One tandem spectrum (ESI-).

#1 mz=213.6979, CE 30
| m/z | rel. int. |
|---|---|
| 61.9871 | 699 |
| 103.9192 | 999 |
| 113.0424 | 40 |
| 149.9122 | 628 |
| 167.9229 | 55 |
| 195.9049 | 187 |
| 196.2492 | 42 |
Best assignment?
Likely inorganic or metal-containing ion. It comes off at 2.4 min.

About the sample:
Organism or sample type: Arabidopsis thaliana
Acquired on: Thermo Q Exactive HF hybrid Orbitrap
Sample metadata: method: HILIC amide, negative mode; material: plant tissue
Title: Arabidopsis Nit1 knockout metabolomics
Repository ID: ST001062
